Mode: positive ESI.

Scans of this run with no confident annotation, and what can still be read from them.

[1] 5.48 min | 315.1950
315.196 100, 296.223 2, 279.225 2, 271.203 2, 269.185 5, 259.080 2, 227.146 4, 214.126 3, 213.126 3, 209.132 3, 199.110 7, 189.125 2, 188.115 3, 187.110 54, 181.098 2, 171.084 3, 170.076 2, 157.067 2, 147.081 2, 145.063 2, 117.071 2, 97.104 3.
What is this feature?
[M+H]+ of C20H26O3; a weak lead is CC(C)c1ccc2c(c1)C(=O)CC1C(C)(C(=O)O)CCCC21C or something close to it. A better scan would help confirm this. Confidence 0.54.
Annotated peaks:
  m/z 187.110 C13H15O+
  m/z 209.132 C16H17+
  m/z 213.126 C15H17O+
  m/z 315.196 C20H27O3+ precursor
Candidates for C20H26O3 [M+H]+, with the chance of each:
  CC(C)c1ccc2c(c1)C(=O)CC1C(C)(C(=O)O)CCCC21C (0.39)
  CC(C)c1ccc2c(c1)C(=O)CC1C(C)(OC=O)CCCC21C (0.14)
  CC(C)c1ccc2c(c1)C(=O)C(O)C1C(C)(C=O)CCCC21C (0.04)
  not listed (0.43)

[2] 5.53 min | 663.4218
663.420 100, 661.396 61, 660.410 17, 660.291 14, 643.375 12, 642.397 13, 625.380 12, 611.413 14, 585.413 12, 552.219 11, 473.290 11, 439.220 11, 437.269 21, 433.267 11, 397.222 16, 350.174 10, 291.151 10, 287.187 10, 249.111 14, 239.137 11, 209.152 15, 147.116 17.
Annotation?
Small ions: 147.116 C11H15+. No formula scored well. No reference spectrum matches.

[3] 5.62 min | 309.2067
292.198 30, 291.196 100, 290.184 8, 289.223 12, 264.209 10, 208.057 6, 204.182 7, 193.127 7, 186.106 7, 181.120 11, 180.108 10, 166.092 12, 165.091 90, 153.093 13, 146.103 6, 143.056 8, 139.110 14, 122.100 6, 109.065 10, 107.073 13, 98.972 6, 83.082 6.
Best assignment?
Ion formula C18H29O4+; adduct and structure open. A better scan would help confirm this.

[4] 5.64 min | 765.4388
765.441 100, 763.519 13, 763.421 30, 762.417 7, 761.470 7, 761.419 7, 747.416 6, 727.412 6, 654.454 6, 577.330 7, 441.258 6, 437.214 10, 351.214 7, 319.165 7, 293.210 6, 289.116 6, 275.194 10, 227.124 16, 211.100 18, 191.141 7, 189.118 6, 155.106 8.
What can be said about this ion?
Best ion formula, uncertain: C39H66NaO13+.

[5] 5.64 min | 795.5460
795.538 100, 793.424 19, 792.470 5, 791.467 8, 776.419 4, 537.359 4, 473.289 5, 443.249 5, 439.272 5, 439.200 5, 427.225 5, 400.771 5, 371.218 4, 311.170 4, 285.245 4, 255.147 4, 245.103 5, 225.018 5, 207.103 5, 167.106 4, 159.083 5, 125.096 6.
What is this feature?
Best ion formula, uncertain: C39H80NaO14+. Another ion of the same compound would help confirm this.

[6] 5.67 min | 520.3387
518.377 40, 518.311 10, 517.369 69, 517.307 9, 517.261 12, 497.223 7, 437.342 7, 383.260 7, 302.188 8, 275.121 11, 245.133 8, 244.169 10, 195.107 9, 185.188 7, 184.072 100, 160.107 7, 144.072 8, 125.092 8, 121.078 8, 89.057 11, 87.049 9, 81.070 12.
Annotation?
Ion C26H51NO7P+, likely [M+H]+ of C26H50NO7P; structure open.

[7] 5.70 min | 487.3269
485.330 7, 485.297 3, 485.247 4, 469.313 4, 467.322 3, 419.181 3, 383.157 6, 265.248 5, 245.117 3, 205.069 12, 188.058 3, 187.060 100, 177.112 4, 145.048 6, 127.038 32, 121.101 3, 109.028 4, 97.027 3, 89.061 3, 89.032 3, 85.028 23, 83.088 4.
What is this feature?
Best ion formula, uncertain: C26H47O8+. Confidence 0.80.
Annotated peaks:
  m/z 85.028 C4H5O2+
  m/z 109.028 C6H5O2+
  m/z 127.038 C6H7O3+
  m/z 177.112 C8H17O4+
  m/z 187.060 C8H11O5+
  m/z 205.069 C8H13O6+
  m/z 469.313 C26H45O7+

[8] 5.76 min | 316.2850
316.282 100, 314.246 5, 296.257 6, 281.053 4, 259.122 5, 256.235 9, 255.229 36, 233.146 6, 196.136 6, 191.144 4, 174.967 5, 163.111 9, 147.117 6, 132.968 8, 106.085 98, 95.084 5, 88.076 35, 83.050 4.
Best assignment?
Ion C18H38NO3+, likely [M+H]+ of C18H37NO3; structure open. A better scan would help confirm this. Confidence 0.78.
Annotated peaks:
  m/z 88.076 C4H10NO+
  m/z 95.084 C7H11+
  m/z 106.085 C4H12NO2+
  m/z 147.117 C11H15+
  m/z 163.111 C11H15O+
  m/z 316.282 C18H38NO3+ precursor
Candidates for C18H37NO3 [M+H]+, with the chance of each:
  N,N-bis(2-hydroxyethyl)tetradecanamide, CCCCCCCCCCCCCC(=O)N(CCO)CCO (0.13)
  not listed (0.87)

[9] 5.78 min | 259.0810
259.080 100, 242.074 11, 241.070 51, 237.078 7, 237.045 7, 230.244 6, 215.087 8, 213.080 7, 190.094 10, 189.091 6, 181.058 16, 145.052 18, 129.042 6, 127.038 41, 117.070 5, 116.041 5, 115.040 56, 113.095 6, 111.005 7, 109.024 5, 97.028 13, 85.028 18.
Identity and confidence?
Ion formula C11H15O7+; adduct and structure open.

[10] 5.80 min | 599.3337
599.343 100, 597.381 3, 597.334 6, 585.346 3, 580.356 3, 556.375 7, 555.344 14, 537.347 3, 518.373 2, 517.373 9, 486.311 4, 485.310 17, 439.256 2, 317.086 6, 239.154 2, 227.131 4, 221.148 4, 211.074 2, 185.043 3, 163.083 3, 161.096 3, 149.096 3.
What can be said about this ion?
Losses from the precursor: CO2 to 555.344. Small ions: 149.096 C10H13O+. No formula scored well. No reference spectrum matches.

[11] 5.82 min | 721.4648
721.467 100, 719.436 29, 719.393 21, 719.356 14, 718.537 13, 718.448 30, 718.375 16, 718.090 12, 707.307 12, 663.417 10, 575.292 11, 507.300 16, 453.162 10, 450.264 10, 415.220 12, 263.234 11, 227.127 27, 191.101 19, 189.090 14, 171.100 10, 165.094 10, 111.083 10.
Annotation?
Best ion formula, uncertain: C44H65O8+. A better scan would help confirm this.

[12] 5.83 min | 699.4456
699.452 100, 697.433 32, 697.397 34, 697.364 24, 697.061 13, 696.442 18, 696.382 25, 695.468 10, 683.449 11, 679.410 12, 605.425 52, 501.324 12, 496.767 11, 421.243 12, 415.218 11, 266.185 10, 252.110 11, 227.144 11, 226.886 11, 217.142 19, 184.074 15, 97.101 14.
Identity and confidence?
Small ions: 97.101 C7H13+. No formula scored well. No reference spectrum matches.

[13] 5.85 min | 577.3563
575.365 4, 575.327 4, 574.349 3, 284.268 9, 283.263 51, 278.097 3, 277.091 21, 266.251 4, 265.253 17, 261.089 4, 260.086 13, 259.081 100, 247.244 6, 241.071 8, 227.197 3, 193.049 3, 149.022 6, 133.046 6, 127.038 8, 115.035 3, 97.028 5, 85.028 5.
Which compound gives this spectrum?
Best ion formula, uncertain: C29H53O11+. Confidence 0.51.
Annotated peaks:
  m/z 85.028 C4H5O2+
  m/z 97.028 C5H5O2+
  m/z 127.038 C6H7O3+
  m/z 259.081 C11H15O7+
  m/z 265.253 C18H33O+
  m/z 277.091 C11H17O8+
  m/z 283.263 C18H35O2+

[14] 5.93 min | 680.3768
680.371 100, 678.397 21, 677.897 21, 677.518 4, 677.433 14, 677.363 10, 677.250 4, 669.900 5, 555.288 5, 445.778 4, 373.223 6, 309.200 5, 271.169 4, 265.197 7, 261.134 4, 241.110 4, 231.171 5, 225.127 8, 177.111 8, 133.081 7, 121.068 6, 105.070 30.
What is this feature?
Small ions: 105.070 C8H9+. No formula scored well. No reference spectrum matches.

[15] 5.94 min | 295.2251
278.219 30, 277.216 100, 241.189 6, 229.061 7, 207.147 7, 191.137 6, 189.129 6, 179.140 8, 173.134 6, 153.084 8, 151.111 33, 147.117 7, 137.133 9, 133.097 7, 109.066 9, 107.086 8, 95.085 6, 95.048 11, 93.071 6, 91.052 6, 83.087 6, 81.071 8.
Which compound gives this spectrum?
Tentatively the lipid FA 18:3;O (C18H30O3, [M+H]+). A better scan would help confirm this. Confidence 0.50.
Annotated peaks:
  m/z 95.085 C7H11+
  m/z 107.086 C8H11+
  m/z 151.111 C10H15O+
  m/z 277.216 C18H29O2+

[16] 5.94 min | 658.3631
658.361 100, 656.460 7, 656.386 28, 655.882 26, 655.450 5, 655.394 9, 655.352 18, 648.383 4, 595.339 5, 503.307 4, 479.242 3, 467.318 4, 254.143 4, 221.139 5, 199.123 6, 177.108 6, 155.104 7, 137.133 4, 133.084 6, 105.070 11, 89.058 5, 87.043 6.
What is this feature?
Small ions: 105.070 C8H9+, 87.043 C4H7O2+. No formula scored well. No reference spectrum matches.

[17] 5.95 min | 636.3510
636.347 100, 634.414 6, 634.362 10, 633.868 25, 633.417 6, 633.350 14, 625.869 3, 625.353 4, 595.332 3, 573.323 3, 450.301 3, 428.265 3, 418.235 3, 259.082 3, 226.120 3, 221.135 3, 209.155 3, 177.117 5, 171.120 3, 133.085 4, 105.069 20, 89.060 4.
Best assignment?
Small ions: 133.085 C6H13O3+, 105.069 C8H9+. Possible markers: 133.085 (polyethylene glycol unit). No formula scored well. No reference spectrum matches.

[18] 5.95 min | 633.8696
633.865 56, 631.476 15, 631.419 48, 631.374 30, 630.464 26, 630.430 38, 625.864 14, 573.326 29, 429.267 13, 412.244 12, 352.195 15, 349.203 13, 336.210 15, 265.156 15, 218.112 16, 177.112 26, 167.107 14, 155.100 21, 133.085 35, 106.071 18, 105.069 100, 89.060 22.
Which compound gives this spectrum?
Small ions: 167.107 C10H15O2+, 105.069 C8H9+. No formula scored well. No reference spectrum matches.

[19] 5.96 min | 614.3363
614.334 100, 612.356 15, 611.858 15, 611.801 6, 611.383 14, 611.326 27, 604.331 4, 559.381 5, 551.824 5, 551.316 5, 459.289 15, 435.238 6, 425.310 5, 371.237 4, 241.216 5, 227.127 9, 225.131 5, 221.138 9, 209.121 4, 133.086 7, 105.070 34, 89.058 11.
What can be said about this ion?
Small ions: 133.086 C6H13O3+, 105.070 C8H9+. Possible markers: 133.086 (polyethylene glycol unit). No formula scored well. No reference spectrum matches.

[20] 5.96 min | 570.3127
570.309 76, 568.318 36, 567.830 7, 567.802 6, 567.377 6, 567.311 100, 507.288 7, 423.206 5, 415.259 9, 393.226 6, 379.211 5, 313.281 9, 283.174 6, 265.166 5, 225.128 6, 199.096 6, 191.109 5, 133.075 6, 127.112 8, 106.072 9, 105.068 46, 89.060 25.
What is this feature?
Small ions: 127.112 C8H15O+, 89.060 C4H9O2+. Possible markers: 89.060 (polyethylene glycol unit). No formula scored well. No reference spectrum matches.

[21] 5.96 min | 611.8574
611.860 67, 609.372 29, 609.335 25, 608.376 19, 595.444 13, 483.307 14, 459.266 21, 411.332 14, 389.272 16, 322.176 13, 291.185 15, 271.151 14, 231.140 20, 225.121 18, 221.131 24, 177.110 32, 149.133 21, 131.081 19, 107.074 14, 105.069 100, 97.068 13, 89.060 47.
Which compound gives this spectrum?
Small ions: 131.081 C5H11N2O2+, 105.069 C8H9+, 89.060 C4H9O2+. Possible markers: 89.060 (polyethylene glycol unit). No formula scored well. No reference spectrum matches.

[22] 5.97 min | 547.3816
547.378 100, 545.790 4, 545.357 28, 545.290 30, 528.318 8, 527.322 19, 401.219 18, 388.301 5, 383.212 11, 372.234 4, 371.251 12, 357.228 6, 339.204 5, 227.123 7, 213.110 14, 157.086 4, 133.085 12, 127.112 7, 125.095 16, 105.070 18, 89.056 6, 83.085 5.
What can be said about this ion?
Best ion formula, uncertain: C27H56NaO9+. Another ion of the same compound would help confirm this.
